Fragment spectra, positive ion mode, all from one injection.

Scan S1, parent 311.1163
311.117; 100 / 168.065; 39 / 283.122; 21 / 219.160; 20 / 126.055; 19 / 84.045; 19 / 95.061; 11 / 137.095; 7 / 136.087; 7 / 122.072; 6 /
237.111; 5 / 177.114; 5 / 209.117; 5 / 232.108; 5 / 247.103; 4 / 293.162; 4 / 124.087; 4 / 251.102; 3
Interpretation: Formula candidates: C13H19N4O3S+ 0.20. Losses from the precursor: CO to 283.122. Fragments with one fitting formula: 168.065 C8H10NO3+, 136.087 C7H10N3+, 126.055 C6H8NO2+, 124.087 C6H10N3+, 122.072 C6H8N3+, 95.061 C5H7N2+, 84.045 C4H6NO+. It comes off at 1.2 min.

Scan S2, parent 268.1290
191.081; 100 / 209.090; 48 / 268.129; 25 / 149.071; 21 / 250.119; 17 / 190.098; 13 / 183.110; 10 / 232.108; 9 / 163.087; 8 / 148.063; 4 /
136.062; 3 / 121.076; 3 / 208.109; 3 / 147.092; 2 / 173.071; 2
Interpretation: Best ion formula, uncertain: C12H18N3O4+. Confidence 0.81. It comes off at 1.0 min.
Fragment ions: 149.071 = C8H9N2O+; 163.087 = C9H11N2O+; 190.098 = C10H12N3O+ loss of C2H6O3; 191.081 = C10H11N2O2+ loss of C2H7NO2; 232.108 = C12H14N3O2+ loss of 2 H2O; 250.119 = C12H16N3O3+ loss of H2O; 268.129 = precursor

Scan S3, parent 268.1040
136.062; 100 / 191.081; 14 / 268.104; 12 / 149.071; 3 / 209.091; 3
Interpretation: Likely Adenosine, Nc1ncnc2c1ncn2C1OC(CO)C(O)C1O (C10H13N5O4, [M+H]+). Likely class: Purine nucleosides. Confidence 0.78. It comes off at 0.7 min.
Fragment ions: 136.062 = C5H6N5+ protonated adenine; 268.104 = precursor
Chance of each structure for C10H13N5O4 [M+H]+: Adenosine, Nc1ncnc2c1ncn2C1OC(CO)C(O)C1O, p=78%; something else, p=22%

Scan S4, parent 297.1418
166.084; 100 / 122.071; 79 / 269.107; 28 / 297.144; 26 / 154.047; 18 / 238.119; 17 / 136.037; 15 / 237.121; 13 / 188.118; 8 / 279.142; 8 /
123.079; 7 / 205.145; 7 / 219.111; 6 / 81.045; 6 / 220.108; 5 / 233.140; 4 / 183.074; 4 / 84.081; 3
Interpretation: C12H22N2NaO5+; most likely C12H22N2O5 as [M+Na]+. No structure assigned. This ion alone may not settle the call. Confidence 0.89. It comes off at 1.0 min.
Fragment ions: 81.045 = C4H5N2+; 123.079 = C6H12NaO+; 136.037 = C5H7NNaO2+; 154.047 = C5H9NNaO3+; 166.084 = C7H13NNaO2+; 205.145 = C10H21O4+ loss of C2HN2NaO; 219.111 = C10H16N2NaO2+ loss of C2H6O3; 237.121 = C10H18N2NaO3+ loss of C2H4O2; 297.144 = precursor

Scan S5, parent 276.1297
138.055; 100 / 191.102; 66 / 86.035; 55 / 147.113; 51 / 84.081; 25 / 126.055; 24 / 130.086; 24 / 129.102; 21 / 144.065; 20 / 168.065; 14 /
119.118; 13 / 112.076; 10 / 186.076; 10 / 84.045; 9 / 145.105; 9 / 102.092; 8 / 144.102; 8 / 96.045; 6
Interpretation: Fragments with one fitting formula: 147.113 C6H15N2O2+, 119.118 C5H15N2O+. It comes off at 0.9 min.

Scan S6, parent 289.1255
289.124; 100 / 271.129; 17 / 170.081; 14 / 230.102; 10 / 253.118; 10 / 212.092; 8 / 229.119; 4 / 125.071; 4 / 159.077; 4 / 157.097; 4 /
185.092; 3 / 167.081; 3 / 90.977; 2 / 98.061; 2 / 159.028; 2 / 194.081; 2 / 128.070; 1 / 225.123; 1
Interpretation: Fragments with one fitting formula: 170.081 C8H12NO3+, 159.077 C6H11N2O3+, 157.097 C7H13N2O2+, 125.071 C6H9N2O+. It comes off at 1.0 min.

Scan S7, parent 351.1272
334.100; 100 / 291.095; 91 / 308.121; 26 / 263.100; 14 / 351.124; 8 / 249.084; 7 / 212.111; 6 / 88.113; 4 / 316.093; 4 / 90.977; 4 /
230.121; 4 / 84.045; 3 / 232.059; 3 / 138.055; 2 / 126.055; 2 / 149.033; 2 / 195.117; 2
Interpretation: Formula candidates: C17H21FN2O3P+ 0.57. The first would be C17H20FN2O3P as [M+H]+. Under C17H21FN2O3P+: fragments: 334.100 C17H18FNO3P+, 88.113 C5H14N+. It comes off at 1.2 min.

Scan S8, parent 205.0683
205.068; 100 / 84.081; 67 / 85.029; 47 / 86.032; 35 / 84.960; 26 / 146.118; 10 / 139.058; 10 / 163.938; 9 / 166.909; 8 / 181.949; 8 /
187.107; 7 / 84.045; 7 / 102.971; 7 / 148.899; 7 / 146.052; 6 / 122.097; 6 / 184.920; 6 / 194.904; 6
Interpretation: Fragments with one fitting formula: 84.081 C5H10N+, 84.045 C4H6NO+. It comes off at 0.6 min.

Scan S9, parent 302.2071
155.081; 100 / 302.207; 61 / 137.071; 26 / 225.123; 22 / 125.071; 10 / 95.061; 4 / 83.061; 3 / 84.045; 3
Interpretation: Likely Oseltamivir carboxylate, CCC(CC)OC1C=C(C(=O)O)CC(N)C1NC(C)=O (C14H24N2O4, [M+NH4]+). Confidence 0.78. It comes off at 1.0 min.
Fragment ions: 125.071 = C6H9N2O+; 137.071 = C7H9N2O+; 155.081 = C7H11N2O2+; 225.123 = C11H17N2O3+ loss of C3H11NO; 302.207 = precursor
Chance of each structure for C14H24N2O4 [M+NH4]+: Oseltamivir carboxylate, CCC(CC)OC1C=C(C(=O)O)CC(N)C1NC(C)=O, p=78%; something else, p=22%

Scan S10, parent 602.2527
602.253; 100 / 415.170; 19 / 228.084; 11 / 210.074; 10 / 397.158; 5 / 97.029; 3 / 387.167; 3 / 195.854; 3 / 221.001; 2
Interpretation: Best ion formula, uncertain: C24H41N3NaO13+. Confidence 0.51. It comes off at 0.9 min.
Fragment ions: 97.029 = C5H5O2+; 210.074 = C8H13NNaO4+; 228.084 = C8H15NNaO5+; 387.167 = C18H27O9+; 397.158 = C16H26N2NaO8+; 415.170 = C16H28N2NaO9+; 602.253 = precursor
Chance of each structure for C24H41N3O13 [M+Na]+: CC(=O)NC1C(C)OC(OC2C(O)C(OC3C(O)C(O)OC(C)C3NC(C)=O)OC(C)C2NC(C)=O)C(O)C1O, p=20%; something else, p=80%

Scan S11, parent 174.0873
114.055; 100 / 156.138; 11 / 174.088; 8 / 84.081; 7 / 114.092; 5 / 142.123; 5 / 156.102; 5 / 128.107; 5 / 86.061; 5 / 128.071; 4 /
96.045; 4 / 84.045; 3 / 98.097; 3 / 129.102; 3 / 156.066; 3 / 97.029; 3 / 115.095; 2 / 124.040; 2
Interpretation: C6H12N3O3+; most likely C6H11N3O3 as [M+H]+. No structure assigned. Confidence 0.72. It comes off at 0.8 min.
Fragment ions: 84.081 = C5H10N+ loss of CH2N2O3; 86.061 = C4H8NO+ loss of C2H4N2O2; 114.055 = C5H8NO2+ loss of CH4N2O; 174.088 = precursor
Chance of each structure for C6H11N3O3 [M+H]+: 2-oxoarginine, N=C(N)NCCCC(=O)C(=O)O, p=17%; something else, p=83%

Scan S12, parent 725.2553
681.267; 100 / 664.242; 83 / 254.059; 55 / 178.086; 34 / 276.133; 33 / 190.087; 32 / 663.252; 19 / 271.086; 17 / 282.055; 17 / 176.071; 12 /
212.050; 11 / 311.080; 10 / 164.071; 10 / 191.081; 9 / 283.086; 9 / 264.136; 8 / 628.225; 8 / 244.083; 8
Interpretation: Losses from the precursor: CO2 to 681.267. It comes off at 0.9 min.

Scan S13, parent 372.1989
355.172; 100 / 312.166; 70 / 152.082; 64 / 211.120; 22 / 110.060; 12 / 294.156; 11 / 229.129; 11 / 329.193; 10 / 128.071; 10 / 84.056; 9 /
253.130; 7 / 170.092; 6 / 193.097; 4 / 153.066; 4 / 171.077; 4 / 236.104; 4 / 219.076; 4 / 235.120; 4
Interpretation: C14H26N7O5+; most likely C14H25N7O5 as [M+H]+. No structure assigned. Confidence 0.80. It comes off at 0.9 min.
Fragment ions: 84.056 = C3H6N3+; 110.060 = C6H8NO+; 128.071 = C6H10NO2+; 152.082 = C7H10N3O+; 153.066 = C7H9N2O2+; 170.092 = C7H12N3O2+; 193.097 = C10H13N2O2+; 211.120 = C9H15N4O2+; 229.129 = C9H17N4O3+; 253.130 = C11H17N4O3+; 294.156 = C13H20N5O3+ loss of CH6N2O2; 312.166 = C13H22N5O4+ loss of CH4N2O; 329.193 = C13H25N6O4+ loss of HNCO; 355.172 = C14H23N6O5+ loss of NH3

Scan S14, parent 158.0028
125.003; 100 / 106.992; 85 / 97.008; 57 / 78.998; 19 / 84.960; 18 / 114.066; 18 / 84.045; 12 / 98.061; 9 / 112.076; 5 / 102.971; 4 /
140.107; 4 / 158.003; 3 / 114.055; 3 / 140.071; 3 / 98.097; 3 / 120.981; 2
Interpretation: No confident match or formula. It comes off at 0.7 min.

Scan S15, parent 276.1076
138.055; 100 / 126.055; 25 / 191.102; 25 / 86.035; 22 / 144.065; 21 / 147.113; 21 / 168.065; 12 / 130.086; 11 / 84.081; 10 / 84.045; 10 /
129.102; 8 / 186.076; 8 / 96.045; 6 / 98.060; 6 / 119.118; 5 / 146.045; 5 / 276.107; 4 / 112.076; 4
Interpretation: Likely N-Acetylmuramic Acid, CC(=O)NC1C(O)OC(CO)C(O)C1OC(C)C(=O)O (C11H19NO8, [M+H-H2O]+). Confidence 0.73. It comes off at 0.9 min.
Fragment ions: 84.045 = C4H6NO+; 84.081 = C5H10N+; 96.045 = C5H6NO+; 98.060 = C5H8NO+; 126.055 = C6H8NO2+; 130.086 = C6H12NO2+; 138.055 = C7H8NO2+; 144.065 = C6H10NO3+; 146.045 = C5H8NO4+; 168.065 = C8H10NO3+; 186.076 = C8H12NO4+ loss of C3H6O3; 276.107 = precursor
Chance of each structure: N-Acetylmuramic Acid, CC(=O)NC1C(O)OC(CO)C(O)C1OC(C)C(=O)O as [M+H-H2O]+, p=73%; CC(O)=NC1C2OCC(O2)C(O)C1OC(C)C(=O)O as [M+H]+, p=13%; something else, p=14%

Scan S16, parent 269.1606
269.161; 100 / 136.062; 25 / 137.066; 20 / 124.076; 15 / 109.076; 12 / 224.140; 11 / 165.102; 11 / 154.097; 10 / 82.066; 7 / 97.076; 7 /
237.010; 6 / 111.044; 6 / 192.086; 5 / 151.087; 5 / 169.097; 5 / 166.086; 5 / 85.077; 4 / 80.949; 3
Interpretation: Losses from the precursor: CH3NO to 224.140. Fragments with one fitting formula: 169.097 C8H13N2O2+, 154.097 C7H12N3O+, 151.087 C8H11N2O+, 124.076 C7H10NO+, 109.076 C6H9N2+, 97.076 C5H9N2+, 85.077 C4H9N2+, 82.066 C5H8N+. It comes off at 0.7 min.

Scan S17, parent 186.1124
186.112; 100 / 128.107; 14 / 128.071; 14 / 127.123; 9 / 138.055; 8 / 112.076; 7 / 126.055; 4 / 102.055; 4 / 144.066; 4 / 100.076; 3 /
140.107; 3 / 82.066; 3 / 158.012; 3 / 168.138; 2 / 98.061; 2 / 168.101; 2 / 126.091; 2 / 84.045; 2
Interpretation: C9H16NO3+; most likely C9H15NO3 as [M+H]+. No structure assigned. Confidence 0.84. It comes off at 0.7 min.
Fragment ions: 82.066 = C5H8N+; 84.045 = C4H6NO+; 98.061 = C5H8NO+ loss of C4H8O2; 100.076 = C5H10NO+ loss of C4H6O2; 102.055 = C4H8NO2+ loss of C5H8O; 112.076 = C6H10NO+ loss of C3H6O2; 126.055 = C6H8NO2+ loss of C3H8O; 126.091 = C7H12NO+ loss of C2H4O2; 128.071 = C6H10NO2+ loss of C3H6O; 128.107 = C7H14NO+ loss of C2H2O2; 138.055 = C7H8NO2+ loss of C2H8O; 140.107 = C8H14NO+ loss of CH2O2; 144.066 = C6H10NO3+ loss of C3H6; 168.101 = C9H14NO2+ loss of H2O; 186.112 = precursor
Chance of each structure for C9H15NO3 [M+H]+: CC(=O)CC(C)NC1CCOC1=O (in silico), p=13%; CC(=O)C=C(C)NCCCC(=O)O (in silico), p=3%; something else, p=84%

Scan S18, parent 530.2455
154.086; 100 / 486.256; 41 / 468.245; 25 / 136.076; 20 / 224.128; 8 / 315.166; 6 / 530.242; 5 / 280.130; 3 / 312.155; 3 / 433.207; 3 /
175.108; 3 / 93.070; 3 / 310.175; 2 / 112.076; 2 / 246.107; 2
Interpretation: Losses from the precursor: CO2 to 486.256. Fragments with one fitting formula: 154.086 C8H12NO2+, 136.076 C8H10NO+. It comes off at 1.0 min.

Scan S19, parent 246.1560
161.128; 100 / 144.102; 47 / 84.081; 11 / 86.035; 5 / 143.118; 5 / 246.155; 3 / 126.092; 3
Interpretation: C9H20N5O3+; most likely C9H19N5O3 as [M+H]+. No structure assigned. Confidence 0.73. It comes off at 1.1 min.
Fragment ions: 84.081 = C5H10N+; 143.118 = C7H15N2O+; 144.102 = C7H14NO2+; 161.128 = C7H17N2O2+ loss of C2H3N3O; 246.155 = precursor

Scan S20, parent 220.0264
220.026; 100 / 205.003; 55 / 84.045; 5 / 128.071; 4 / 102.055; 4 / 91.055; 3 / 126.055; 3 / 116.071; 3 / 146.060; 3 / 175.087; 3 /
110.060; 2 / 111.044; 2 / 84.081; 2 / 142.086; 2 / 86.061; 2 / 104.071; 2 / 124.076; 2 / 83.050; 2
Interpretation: C6H7N5NaOS+; most likely C6H7N5OS as [M+Na]+. No structure assigned. This ion alone may not settle the call. Confidence 0.90. It comes off at 1.1 min.
Fragment ions: 84.045 = C4H6NO+; 205.003 = C5H4N5NaOS+•; 220.026 = precursor

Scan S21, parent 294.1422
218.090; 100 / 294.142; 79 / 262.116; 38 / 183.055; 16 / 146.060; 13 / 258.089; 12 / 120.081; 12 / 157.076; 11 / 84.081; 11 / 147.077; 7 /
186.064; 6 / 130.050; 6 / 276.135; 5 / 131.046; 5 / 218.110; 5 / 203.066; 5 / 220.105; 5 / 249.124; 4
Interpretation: Best ion formula, uncertain: C12H21N3NaO4+. Confidence 0.63. It comes off at 1.3 min.
Fragment ions: 84.081 = C5H10N+; 120.081 = C8H10N+; 130.050 = C5H8NO3+; 131.046 = C4H7N2O3+; 146.060 = C9H8NO+; 147.077 = C5H11N2O3+; 157.076 = C10H9N2+; 218.090 = C9H13N3NaO2+ loss of C3H8O2; 220.105 = C9H15N3NaO2+ loss of C3H6O2; 262.116 = C11H17N3NaO3+ loss of CH4O; 294.142 = precursor

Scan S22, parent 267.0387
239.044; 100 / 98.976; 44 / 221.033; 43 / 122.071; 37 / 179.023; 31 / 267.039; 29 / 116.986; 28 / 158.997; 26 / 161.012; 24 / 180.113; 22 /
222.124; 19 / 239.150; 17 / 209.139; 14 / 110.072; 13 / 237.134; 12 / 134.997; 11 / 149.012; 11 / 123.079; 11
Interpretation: Losses from the precursor: CO to 239.044, CH2O2 to 221.033, C5H8O4 to 134.997. Fragments with one fitting formula: 122.071 C6H8N3+, 110.072 C5H8N3+. It comes off at 0.6 min.

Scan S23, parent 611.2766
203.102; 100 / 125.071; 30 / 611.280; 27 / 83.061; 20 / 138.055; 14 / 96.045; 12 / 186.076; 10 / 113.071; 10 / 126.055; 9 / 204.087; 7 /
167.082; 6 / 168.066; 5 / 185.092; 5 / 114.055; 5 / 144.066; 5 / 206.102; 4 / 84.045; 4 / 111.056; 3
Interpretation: Formula candidates: C24H43N4O14+ 0.15. Fragments with one fitting formula: 168.066 C8H10NO3+, 167.082 C8H11N2O2+, 126.055 C6H8NO2+, 125.071 C6H9N2O+, 113.071 C5H9N2O+, 96.045 C5H6NO+, 83.061 C4H7N2+. It comes off at 0.9 min.

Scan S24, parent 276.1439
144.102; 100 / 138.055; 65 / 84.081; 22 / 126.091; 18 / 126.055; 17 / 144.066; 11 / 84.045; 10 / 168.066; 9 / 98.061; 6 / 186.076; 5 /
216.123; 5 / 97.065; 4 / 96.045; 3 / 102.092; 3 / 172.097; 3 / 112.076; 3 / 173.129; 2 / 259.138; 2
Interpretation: Best ion formula, uncertain: C12H22NO6+. Confidence 0.65. It comes off at 1.4 min.
Fragment ions: 84.045 = C4H6NO+; 84.081 = C5H10N+; 97.065 = C6H9O+; 98.061 = C5H8NO+; 126.055 = C6H8NO2+; 126.091 = C7H12NO+; 138.055 = C7H8NO2+; 144.066 = C6H10NO3+; 144.102 = C7H14NO2+; 186.076 = C8H12NO4+ loss of C4H10O2; 216.123 = C10H18NO4+ loss of C2H4O2

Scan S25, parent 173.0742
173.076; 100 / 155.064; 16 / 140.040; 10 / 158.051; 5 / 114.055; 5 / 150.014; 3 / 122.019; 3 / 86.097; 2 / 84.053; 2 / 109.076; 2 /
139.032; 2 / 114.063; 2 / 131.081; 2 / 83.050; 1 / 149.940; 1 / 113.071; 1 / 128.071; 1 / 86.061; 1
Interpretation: Formula candidates: C7H13N2OS+ 0.79. Under C7H13N2OS+: fragment formulas: 155.064 C7H11N2S+, 139.032 C6H7N2S+, 113.071 C5H9N2O+, 109.076 C6H9N2+, 86.097 C5H12N+, 86.061 C4H8NO+, 83.050 C5H7O+. Losses from the precursor: H2O to 155.064. It comes off at 1.0 min.

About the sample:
Source given for the study: environmental samples
Acquired on: Q Exactive
Preparation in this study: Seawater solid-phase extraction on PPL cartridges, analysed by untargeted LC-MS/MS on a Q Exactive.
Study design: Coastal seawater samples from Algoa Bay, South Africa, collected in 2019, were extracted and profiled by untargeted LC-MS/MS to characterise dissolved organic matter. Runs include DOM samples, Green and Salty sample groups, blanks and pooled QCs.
Extract: PPL solid-phase extraction
Material: coastal sea water DOM
Study: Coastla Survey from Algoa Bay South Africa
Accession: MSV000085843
